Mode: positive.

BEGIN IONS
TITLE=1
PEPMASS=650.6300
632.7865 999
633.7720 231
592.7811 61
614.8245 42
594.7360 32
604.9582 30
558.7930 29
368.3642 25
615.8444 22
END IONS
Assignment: Likely inorganic or metal-containing ion. Confidence 0.65. RT 3854 s.

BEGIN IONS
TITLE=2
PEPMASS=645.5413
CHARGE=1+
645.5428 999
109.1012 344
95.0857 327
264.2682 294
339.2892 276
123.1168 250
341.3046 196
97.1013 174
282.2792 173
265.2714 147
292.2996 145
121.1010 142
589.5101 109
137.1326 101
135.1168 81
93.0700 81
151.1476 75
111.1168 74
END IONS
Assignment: Best ion formula, uncertain: C39H74NaO5+. RT 3847 s.
Peaks: 93.0700 C7H9+; 95.0857 C7H11+; 97.1013 C7H13+; 109.1012 C8H13+; 111.1168 C8H15+; 121.1010 C9H13+; 123.1168 C9H15+; 135.1168 C10H15+; 137.1326 C10H17+; 151.1476 C11H19+; 339.2892 C21H39O3+; 341.3046 C21H41O3+; 645.5428 C39H74NaO5+ (precursor)

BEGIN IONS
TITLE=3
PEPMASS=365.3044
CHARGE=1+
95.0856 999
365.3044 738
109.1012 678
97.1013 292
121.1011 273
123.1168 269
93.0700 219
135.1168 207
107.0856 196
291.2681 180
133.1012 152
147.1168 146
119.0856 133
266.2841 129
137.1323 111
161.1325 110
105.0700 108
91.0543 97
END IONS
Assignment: A weak lead: MG 20:2, C23H42O4, [M+H-H2O]+. Confidence 0.50. RT 3867 s.
Peaks: 91.0543 C7H7+; 93.0700 C7H9+; 95.0856 C7H11+; 97.1013 C7H13+; 105.0700 C8H9+; 107.0856 C8H11+; 109.1012 C8H13+; 119.0856 C9H11+; 121.1011 C9H13+; 123.1168 C9H15+; 133.1012 C10H13+; 135.1168 C10H15+; 137.1323 C10H17+; 147.1168 C11H15+; 161.1325 C12H17+; 291.2681 C20H35O+; 365.3044 C23H41O3+ (precursor)

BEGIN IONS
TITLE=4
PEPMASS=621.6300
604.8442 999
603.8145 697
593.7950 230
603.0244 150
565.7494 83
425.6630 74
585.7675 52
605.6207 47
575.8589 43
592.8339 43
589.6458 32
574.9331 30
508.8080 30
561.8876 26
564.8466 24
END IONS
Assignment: Likely inorganic or metal-containing ion. Confidence 0.65. RT 3881 s.

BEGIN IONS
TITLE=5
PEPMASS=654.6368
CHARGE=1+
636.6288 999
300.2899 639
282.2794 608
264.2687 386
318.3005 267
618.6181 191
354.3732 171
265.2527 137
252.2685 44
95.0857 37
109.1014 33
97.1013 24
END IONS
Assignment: Probably Cer 41:0;O3, C41H83NO4, as [M+H]+. Confidence 0.78. RT 3848 s.
Peaks: 252.2685 C17H34N+; 264.2687 C18H34N+; 265.2527 C18H33O+; 282.2794 C18H36NO+; 300.2899 C18H38NO2+; 318.3005 C18H40NO3+; 354.3732 C23H48NO+; 618.6181 C41H80NO2+; 636.6288 C41H82NO3+

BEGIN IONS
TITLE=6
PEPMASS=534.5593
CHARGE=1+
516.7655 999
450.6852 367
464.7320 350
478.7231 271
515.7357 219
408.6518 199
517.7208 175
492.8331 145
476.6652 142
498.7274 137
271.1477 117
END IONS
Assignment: Best ion formula, uncertain: C36H72NO+. This scan alone may not settle the call. RT 3862 s.

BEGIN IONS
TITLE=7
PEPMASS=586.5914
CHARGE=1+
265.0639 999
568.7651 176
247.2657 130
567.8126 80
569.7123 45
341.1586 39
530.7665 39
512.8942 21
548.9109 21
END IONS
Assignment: Best ion formula, uncertain: C40H76NO+. RT 3859 s.

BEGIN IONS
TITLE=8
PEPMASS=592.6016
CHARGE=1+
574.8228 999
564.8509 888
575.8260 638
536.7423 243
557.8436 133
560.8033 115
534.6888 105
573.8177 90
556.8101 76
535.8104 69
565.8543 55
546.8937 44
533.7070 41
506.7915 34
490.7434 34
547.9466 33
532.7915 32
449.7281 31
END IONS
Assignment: Likely inorganic or metal-containing ion. Confidence 0.65. RT 3864 s.

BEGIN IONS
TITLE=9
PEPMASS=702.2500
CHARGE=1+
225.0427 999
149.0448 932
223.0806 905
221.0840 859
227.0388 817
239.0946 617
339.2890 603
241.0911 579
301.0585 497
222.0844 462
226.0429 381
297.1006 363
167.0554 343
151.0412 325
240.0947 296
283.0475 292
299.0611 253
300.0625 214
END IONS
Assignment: No confident formula. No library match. RT 3850 s.

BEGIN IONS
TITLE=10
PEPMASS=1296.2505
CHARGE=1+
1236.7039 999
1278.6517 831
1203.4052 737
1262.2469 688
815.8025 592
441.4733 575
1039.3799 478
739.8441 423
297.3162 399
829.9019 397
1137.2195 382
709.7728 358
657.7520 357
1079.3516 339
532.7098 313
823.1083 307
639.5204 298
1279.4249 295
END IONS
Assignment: Best ion formula, uncertain: C84H163N2O6+. This ion alone may not settle the call. Some main peaks are unassigned, so the spectrum may be mixed. RT 3858 s.

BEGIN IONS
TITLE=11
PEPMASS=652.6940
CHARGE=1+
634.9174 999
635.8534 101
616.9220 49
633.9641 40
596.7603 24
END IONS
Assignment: Likely inorganic or metal-containing ion. Confidence 0.65. RT 3880 s.

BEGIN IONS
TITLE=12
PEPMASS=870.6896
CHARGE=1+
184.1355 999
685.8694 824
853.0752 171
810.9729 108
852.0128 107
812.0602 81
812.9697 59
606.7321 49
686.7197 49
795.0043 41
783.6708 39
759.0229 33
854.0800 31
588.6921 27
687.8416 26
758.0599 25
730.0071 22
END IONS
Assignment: Best ion formula, uncertain: C50H97NO8P+. This scan alone may not settle the call. Some main peaks are unassigned, so the spectrum may be mixed. RT 3884 s.

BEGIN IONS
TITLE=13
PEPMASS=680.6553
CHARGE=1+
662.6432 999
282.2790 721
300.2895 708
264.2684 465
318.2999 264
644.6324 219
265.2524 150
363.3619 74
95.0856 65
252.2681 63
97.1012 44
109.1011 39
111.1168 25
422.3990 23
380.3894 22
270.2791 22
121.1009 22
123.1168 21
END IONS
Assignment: A weak lead: Cer 43:1;O3, C43H85NO4, [M+H]+. Confidence 0.53. RT 3855 s.
Peaks: 95.0856 C7H11+; 97.1012 C7H13+; 252.2681 C17H34N+; 264.2684 C18H34N+; 265.2524 C18H33O+; 282.2790 C18H36NO+; 300.2895 C18H38NO2+; 318.2999 C18H40NO3+; 363.3619 C25H47O+; 644.6324 C43H82NO2+; 662.6432 C43H84NO3+

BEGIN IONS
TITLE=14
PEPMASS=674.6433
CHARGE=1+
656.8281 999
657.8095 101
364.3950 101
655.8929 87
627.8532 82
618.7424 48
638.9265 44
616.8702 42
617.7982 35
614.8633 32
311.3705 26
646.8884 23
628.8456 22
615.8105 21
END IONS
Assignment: Composition C44H84NO3+; not identified further. This scan alone may not settle the call. RT 3873 s.

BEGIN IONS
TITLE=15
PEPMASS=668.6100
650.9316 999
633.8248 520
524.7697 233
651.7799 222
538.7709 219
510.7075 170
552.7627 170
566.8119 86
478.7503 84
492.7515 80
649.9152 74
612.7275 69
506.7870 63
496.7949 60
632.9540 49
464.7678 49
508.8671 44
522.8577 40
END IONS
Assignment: Likely inorganic or metal-containing ion. Confidence 0.65. RT 3867 s.

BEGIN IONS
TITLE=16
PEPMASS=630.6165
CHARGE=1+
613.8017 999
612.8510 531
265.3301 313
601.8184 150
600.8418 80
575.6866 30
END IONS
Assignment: Composition C42H80NO2+; not identified further. This scan alone may not settle the call. Some main peaks are unassigned, so the spectrum may be mixed. RT 3850 s.

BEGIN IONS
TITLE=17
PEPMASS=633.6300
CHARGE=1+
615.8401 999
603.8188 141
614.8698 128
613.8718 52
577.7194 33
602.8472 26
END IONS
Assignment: Likely inorganic or metal-containing ion. Confidence 0.65. RT 3856 s.

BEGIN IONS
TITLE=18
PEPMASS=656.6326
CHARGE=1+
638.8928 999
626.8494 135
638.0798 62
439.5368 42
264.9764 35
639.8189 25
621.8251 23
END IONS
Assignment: Best ion formula, uncertain: C44H82NO2+. This scan alone may not settle the call. Some main peaks are unassigned, so the spectrum may be mixed. RT 3873 s.

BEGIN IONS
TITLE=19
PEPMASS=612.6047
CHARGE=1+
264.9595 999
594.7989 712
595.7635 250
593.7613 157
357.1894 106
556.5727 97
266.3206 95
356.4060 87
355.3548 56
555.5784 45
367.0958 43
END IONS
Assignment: Likely inorganic or metal-containing ion. Confidence 0.65. RT 3855 s.

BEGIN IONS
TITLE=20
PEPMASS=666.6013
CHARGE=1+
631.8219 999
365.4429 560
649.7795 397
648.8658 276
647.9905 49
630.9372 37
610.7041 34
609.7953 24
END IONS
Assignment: Composition C41H80NO5+; not identified further. This scan alone may not settle the call. Some main peaks are unassigned, so the spectrum may be mixed. RT 3860 s.

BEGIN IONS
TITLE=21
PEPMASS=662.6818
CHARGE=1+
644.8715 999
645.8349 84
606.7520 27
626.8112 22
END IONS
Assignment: Likely inorganic or metal-containing ion. This scan alone may not settle the call. Confidence 0.75. RT 3877 s.

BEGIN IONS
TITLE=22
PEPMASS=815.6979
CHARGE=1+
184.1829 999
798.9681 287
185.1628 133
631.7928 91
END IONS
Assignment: A weak lead: SM 42:1;O2, C47H95N2O6P, [M+H]+. Confidence 0.63. RT 3863 s.

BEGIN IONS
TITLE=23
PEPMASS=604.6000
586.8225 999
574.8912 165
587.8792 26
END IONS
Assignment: Composition C40H78NO2+; not identified further. This scan alone may not settle the call. Some main peaks are unassigned, so the spectrum may be mixed. RT 3852 s.

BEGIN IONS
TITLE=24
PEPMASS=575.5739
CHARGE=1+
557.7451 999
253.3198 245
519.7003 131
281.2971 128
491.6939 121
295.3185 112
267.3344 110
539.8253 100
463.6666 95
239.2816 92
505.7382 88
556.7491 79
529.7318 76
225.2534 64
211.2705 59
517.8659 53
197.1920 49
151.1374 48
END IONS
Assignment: Composition C39H75O2+; not identified further. This ion alone may not settle the call. Some main peaks are unassigned, so the spectrum may be mixed. RT 3863 s.

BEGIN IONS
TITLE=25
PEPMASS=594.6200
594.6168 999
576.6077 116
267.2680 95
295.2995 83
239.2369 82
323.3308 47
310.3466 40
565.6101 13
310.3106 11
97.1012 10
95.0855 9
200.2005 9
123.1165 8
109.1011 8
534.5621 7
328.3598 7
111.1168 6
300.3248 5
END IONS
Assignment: Likely inorganic or metal-containing ion. This scan alone may not settle the call. Confidence 0.78. RT 3867 s.

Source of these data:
Sample origin: Homo sapiens
Instrument: LTQ Orbitrap Velos
Method: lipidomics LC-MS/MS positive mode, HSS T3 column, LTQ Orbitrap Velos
Material: primary human airway epithelial cells
Time: 24 h
Treatment: icMERS-CoV infection
Project: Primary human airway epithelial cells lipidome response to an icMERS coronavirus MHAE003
